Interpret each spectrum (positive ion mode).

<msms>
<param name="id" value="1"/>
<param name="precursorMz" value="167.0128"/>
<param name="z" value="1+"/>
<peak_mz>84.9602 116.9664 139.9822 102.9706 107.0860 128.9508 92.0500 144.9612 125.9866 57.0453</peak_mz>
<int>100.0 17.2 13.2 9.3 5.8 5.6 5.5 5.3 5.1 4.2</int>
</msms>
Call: Reads as inorganic or metal-containing ion. This scan alone may not settle the call. (p = 0.78). Retention 317 s.

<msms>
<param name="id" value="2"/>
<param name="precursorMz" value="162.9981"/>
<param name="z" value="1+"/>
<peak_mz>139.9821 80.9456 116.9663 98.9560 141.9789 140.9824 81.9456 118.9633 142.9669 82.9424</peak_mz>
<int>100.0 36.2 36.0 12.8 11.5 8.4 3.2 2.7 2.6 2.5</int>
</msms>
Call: Reads as inorganic or metal-containing ion. (p = 0.80). Retention 327 s.

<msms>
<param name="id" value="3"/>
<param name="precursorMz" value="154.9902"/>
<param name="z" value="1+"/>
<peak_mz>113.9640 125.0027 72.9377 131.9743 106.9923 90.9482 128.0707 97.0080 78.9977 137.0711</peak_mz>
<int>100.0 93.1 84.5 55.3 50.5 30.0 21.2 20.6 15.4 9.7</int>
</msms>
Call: Reads as iron adduct ion (FeC4H7N2O+). (p = 0.90). Retention 320 s.

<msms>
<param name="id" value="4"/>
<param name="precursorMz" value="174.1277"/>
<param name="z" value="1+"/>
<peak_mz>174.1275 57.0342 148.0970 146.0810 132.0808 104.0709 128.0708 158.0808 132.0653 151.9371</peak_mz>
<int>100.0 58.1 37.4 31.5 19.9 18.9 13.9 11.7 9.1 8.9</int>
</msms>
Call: Tentative composition C12H16N+. Some main peaks are unassigned, so the spectrum may be mixed. Retention 324 s.

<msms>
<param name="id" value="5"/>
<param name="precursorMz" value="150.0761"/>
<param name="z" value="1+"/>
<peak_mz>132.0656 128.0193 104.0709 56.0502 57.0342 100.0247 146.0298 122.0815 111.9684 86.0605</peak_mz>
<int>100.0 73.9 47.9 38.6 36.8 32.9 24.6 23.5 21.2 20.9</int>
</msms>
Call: C5H12NO4+; most likely C5H11NO4 as [M+H]+. No structure assigned. Some main peaks are unassigned, so the spectrum may be mixed. Retention 318 s.

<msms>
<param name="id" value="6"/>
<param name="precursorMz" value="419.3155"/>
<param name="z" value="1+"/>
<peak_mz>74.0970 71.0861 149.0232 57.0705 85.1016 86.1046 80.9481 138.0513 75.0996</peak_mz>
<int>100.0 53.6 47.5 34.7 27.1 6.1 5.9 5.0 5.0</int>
<ion>"" "C5H11+" "C8H5O3+" "C4H9+" "C6H13+" "" "" "" ""</ion>
</msms>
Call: Composition C26H43O4+; not identified further. Likely class: Benzene and substituted derivatives. (p = 1.00). Retention 322 s.

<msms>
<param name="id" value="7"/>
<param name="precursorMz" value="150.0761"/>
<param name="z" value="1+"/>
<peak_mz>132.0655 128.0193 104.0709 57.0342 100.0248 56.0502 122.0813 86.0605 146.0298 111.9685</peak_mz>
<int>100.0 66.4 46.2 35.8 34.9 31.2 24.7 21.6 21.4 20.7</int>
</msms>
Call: C5H12NO4+; most likely C5H11NO4 as [M+H]+. No structure assigned. Some main peaks are unassigned, so the spectrum may be mixed. Retention 324 s.

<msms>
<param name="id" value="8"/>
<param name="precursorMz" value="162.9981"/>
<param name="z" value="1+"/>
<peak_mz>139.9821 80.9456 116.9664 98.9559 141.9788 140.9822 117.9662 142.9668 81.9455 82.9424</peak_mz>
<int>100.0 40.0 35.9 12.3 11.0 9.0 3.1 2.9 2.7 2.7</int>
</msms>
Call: Reads as inorganic or metal-containing ion. (p = 0.80). Retention 322 s.

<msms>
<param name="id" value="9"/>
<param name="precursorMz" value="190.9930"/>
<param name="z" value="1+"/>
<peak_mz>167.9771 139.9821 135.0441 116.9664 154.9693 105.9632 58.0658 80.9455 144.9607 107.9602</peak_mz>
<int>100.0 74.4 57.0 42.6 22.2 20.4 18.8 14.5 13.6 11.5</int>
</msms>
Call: Reads as inorganic or metal-containing ion. (p = 0.80). Retention 319 s.

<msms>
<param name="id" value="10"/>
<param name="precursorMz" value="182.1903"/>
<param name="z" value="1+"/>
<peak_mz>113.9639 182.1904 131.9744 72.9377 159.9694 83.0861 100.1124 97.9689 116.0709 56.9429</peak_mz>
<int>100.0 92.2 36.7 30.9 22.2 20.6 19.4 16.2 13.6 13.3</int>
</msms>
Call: Tentative composition C12H24N+. Some main peaks are unassigned, so the spectrum may be mixed. Retention 316 s.

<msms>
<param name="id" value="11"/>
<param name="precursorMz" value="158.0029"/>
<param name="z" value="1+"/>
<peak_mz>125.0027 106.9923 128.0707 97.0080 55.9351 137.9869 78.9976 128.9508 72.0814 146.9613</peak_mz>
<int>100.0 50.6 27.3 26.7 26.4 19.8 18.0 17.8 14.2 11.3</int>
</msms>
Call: Unassigned. Retention 322 s.

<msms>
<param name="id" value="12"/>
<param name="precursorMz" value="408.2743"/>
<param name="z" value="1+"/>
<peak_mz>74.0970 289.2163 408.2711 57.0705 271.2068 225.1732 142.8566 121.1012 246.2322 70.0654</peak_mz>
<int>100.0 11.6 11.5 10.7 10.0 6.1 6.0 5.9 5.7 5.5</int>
<ion>"C4H12N+" "C19H29O2+" "precursor" "C4H9+" "C19H27O+" "" "" "" "" "C4H8N+"</ion>
</msms>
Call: Tentative composition C23H38NO5+. (p = 0.56). Retention 312 s.
Chance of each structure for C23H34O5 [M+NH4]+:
  CC(=O)OC1CC2(C)C(CCC3C2CCC2(C)C(OC(C)=O)CCC32)CC1=O 12%
  CC(=O)OC1CCC2(C)C(CCC3C2CC(OC(C)=O)C2(C)C(=O)CCC32)C1 3%
  none of these 85%

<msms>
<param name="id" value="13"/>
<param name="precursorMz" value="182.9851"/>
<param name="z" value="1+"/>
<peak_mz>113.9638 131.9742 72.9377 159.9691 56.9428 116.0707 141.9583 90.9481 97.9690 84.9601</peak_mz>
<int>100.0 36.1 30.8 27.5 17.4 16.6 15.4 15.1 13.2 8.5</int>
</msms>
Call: Reads as inorganic or metal-containing ion. (p = 0.80). Retention 324 s.

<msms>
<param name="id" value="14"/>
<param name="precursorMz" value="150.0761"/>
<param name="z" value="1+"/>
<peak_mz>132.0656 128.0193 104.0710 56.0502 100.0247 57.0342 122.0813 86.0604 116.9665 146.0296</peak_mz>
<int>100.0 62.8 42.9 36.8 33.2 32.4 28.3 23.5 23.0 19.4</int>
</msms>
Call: C5H12NO4+; most likely C5H11NO4 as [M+H]+. No structure assigned. Retention 313 s.

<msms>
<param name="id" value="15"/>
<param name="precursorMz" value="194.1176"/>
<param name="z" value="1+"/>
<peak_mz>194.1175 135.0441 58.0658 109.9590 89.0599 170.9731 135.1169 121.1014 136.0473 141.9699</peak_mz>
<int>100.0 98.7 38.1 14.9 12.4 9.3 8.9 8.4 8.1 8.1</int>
<ion>"precursor" "C8H7O2+" "C3H8N+" "" "" "" "C10H15+" "" "" ""</ion>
</msms>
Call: Tentative composition C11H16NO2+. (p = 0.66). Retention 326 s.
Chance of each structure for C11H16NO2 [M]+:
  (3-carboxyphenyl)methyl-trimethylazanium, C[N+](C)(C)Cc1cccc(C(=O)O)c1 47%
  (4-carboxyphenyl)methyl-trimethylazanium, C[N+](C)(C)Cc1ccc(C(=O)O)cc1 5%
  none of these 48%

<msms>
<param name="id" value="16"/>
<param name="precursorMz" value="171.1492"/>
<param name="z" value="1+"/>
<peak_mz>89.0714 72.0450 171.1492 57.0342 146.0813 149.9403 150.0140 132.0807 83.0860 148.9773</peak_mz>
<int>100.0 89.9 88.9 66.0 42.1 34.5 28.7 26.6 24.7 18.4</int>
<ion>"C3H9N2O+" "C3H6NO+" "precursor" "C3H5O+" "" "" "" "" "C6H11+" ""</ion>
</msms>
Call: C9H19N2O+; most likely C9H18N2O as [M+H]+. No structure assigned. (p = 0.81). Retention 319 s.

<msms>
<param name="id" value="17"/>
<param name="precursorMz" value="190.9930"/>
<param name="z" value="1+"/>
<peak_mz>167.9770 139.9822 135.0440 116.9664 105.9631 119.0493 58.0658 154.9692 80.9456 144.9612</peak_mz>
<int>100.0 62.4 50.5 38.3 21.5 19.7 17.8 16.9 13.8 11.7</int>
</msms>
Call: Reads as inorganic or metal-containing ion. (p = 0.80). Retention 326 s.

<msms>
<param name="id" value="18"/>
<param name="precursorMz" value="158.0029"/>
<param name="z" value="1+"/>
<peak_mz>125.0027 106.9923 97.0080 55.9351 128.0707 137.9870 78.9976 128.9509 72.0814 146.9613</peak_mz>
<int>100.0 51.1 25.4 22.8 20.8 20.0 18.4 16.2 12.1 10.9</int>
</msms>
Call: No confident match or formula. Retention 317 s.

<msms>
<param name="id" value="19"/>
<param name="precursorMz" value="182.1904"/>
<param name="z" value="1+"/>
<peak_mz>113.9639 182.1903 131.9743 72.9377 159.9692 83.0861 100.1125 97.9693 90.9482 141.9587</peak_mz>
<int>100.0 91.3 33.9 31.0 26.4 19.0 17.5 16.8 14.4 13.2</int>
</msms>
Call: Tentative composition C12H24N+. Some main peaks are unassigned, so the spectrum may be mixed. Retention 322 s.

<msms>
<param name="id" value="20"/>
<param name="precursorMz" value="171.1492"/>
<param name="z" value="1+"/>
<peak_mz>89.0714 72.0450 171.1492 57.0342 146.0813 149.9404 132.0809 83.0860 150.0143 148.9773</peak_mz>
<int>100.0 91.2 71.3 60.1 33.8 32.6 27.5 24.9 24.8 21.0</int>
<ion>"C3H9N2O+" "C3H6NO+" "precursor" "C3H5O+" "" "" "" "C6H11+" "" ""</ion>
</msms>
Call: C9H19N2O+; most likely C9H18N2O as [M+H]+. No structure assigned. (p = 0.81). Retention 324 s.

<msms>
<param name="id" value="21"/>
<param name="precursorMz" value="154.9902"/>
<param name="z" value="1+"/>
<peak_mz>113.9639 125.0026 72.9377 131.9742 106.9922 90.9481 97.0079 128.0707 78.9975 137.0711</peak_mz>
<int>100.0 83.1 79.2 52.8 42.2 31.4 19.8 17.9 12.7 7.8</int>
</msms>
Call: Reads as iron adduct ion (FeC4H7N2O+). (p = 0.90). Retention 326 s.

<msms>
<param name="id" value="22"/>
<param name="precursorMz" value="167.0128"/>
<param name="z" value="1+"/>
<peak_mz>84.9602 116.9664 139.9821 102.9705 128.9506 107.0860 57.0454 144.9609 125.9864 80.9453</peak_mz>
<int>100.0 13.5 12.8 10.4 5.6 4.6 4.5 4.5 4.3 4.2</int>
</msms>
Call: Reads as inorganic or metal-containing ion. This scan alone may not settle the call. (p = 0.78). Retention 323 s.

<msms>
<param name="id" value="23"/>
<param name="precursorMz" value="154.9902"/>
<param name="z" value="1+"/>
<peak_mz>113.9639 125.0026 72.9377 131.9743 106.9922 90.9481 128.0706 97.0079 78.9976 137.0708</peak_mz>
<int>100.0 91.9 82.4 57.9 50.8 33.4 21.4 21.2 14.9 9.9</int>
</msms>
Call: Reads as iron adduct ion (FeC4H7N2O+). (p = 0.90). Retention 314 s.

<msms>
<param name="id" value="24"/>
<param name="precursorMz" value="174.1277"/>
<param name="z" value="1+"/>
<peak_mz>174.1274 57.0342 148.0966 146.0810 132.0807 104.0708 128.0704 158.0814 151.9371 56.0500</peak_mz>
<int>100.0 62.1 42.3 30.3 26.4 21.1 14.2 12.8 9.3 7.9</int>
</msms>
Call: Tentative composition C12H16N+. Some main peaks are unassigned, so the spectrum may be mixed. Retention 316 s.

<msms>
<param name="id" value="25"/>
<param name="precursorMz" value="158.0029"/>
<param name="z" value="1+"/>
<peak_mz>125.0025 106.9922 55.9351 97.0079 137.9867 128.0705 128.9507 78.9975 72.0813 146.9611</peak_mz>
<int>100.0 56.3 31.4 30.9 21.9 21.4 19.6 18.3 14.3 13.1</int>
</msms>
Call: No confident match or formula. Retention 311 s.

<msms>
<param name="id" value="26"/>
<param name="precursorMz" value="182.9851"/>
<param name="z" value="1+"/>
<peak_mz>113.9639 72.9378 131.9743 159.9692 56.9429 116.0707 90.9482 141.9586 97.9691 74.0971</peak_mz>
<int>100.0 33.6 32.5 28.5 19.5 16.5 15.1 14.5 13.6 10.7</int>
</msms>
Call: Reads as inorganic or metal-containing ion. (p = 0.80). Retention 312 s.

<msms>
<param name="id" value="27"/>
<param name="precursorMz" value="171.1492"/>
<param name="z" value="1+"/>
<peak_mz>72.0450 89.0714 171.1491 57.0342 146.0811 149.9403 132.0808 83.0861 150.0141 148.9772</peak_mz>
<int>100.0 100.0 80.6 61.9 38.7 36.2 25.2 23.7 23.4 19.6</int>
<ion>"C3H6NO+" "C3H9N2O+" "precursor" "C3H5O+" "" "" "" "C6H11+" "" ""</ion>
</msms>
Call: C9H19N2O+; most likely C9H18N2O as [M+H]+. No structure assigned. (p = 0.81). Retention 313 s.

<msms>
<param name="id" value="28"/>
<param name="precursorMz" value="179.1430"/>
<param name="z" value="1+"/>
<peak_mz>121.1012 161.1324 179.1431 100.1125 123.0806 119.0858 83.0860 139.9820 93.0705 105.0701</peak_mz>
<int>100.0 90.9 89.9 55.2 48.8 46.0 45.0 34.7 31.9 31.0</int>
<ion>"" "C12H17+" "precursor" "" "C8H11O+" "C9H11+" "C6H11+" "" "C7H9+" "C8H9+"</ion>
</msms>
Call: C12H19O+; most likely C12H18O as [M+H]+. No structure assigned. (p = 0.88). Retention 315 s.

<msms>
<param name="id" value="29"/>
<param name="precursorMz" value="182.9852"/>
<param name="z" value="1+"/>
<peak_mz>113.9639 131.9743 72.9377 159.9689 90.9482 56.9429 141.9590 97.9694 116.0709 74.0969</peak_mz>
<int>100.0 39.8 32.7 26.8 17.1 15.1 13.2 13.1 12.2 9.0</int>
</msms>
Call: Reads as inorganic or metal-containing ion. (p = 0.80). Retention 318 s.

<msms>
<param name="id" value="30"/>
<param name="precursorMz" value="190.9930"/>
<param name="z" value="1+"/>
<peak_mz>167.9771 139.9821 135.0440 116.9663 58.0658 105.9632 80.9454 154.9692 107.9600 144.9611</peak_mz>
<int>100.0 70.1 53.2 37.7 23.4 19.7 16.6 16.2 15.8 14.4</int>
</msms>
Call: Reads as inorganic or metal-containing ion. (p = 0.80). Retention 314 s.

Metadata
Source given for the study: environmental samples
Mass spectrometer: Q Exactive HF
Preparation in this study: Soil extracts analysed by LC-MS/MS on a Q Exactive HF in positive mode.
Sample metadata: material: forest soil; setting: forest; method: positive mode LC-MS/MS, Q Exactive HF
Project: Tuebingen Forest Soil Meta-Metabolome
Repository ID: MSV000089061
